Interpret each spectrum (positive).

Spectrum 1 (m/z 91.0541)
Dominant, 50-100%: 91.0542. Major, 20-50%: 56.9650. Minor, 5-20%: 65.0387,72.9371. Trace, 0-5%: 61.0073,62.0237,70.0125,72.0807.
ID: Best ion formula, uncertain: C7H7+. Eluted at 116 s.

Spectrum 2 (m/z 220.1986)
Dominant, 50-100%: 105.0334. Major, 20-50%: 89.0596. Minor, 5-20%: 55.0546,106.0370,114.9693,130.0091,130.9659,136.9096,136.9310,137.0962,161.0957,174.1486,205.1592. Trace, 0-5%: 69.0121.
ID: Best ion formula, uncertain: C12H27O3+. What was isolated is the M+1 isotope of that ion. Eluted at 106 s.

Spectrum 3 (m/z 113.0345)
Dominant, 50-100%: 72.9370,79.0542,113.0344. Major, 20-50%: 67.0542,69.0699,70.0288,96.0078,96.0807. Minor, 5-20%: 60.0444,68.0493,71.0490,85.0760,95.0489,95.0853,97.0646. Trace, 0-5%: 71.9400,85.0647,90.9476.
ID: C4H5N2O2+; most likely C4H4N2O2 as [M+H]+. No structure assigned. Some main peaks are unassigned, so the spectrum may be mixed. Eluted at 101 s.

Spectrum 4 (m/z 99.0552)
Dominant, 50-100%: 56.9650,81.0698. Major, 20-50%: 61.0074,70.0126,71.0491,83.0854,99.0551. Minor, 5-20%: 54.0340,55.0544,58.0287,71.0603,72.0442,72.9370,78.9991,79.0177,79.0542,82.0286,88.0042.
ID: C4H7N2O+; most likely C4H6N2O as [M+H]+. No structure assigned. Eluted at 101 s.

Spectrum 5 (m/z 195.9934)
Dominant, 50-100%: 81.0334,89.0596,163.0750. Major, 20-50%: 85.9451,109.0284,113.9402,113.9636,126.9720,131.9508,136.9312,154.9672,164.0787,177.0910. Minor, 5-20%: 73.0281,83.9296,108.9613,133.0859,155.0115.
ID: Likely metal adduct ion. Estimated probability 0.69. Eluted at 104 s.

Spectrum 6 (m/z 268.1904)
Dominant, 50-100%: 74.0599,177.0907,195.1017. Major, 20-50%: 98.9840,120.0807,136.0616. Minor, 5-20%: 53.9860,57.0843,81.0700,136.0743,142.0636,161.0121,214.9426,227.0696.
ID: C15H26NO3+; most likely C15H25NO3 as [M+H]+. No structure assigned. Estimated probability 0.81. Eluted at 100 s.
Ranked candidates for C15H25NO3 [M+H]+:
- 1-(tert-butylamino)-3-(2-ethoxyphenoxy)propan-2-ol, CCOc1ccccc1OCC(O)CNC(C)(C)C 0.35
- COc1cc(C)ccc1OCC(O)CNC(C)(C)C 0.03
- none of these 0.62
Peak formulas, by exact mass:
- 74.0599 C3H8NO+
- 81.0700 C6H9+
- 120.0807 C8H10N+
- 195.1017 C11H15O3+

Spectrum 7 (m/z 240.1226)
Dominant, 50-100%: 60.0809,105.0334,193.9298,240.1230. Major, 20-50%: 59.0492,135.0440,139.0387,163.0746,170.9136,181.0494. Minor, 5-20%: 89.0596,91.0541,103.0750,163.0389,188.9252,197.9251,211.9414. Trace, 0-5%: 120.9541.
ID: Composition C12H18NO4+; not identified further. Likely class: Carboxylic acids and derivatives. Estimated probability 0.94. Eluted at 106 s.
Ranked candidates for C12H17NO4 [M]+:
- 3-(3,4-dihydroxyphenyl)-2-(trimethylazaniumyl)propanoate, C[N+](C)(C)C(Cc1ccc(O)c(O)c1)C(=O)[O-] 0.36
- none of these 0.64
Peak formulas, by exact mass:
- 59.0492 C3H7O+
- 60.0809 C3H10N+
- 89.0596 C4H9O2+
- 91.0541 C7H7+
- 103.0750 C5H11O2+
- 105.0334 C7H5O+
- 135.0440 C8H7O2+
- 139.0387 C7H7O3+
- 163.0389 C9H7O3+
- 163.0746 C10H11O2+
- 181.0494 C9H9O4+
- 240.1230 precursor

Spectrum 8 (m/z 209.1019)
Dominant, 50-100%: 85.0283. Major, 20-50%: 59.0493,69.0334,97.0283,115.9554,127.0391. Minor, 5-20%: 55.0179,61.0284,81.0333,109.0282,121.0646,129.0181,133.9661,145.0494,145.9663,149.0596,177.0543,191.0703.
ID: C8H17O6+; most likely C8H16O6 as [M+H]+. No structure assigned. Likely class: Organooxygen compounds. Estimated probability 0.89. Eluted at 94 s.
Ranked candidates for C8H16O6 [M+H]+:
- Eleutheroside C, CCOC1OC(CO)C(O)C(O)C1O 0.34
- none of these 0.66
Peak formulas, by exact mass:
- 55.0179 C3H3O+
- 59.0493 C3H7O+
- 61.0284 C2H5O2+
- 69.0334 C4H5O+
- 81.0333 C5H5O+
- 85.0283 C4H5O2+
- 97.0283 C5H5O2+
- 109.0282 C6H5O2+
- 127.0391 C6H7O3+
- 129.0181 C5H5O4+
- 145.0494 C6H9O4+

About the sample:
Organisms in the study include: Aspergillaceae sp., Meruliaceae sp.
Mass spectrometer: Q Exactive Plus
This injection: material: surface swab of wetted wood coupon (microbial growth); method: reverse phase LC-MS/MS, Q Exactive Plus; extract: ethanol swab extract
Study: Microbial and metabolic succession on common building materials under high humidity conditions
Tags: metabolomics, built environment, wood
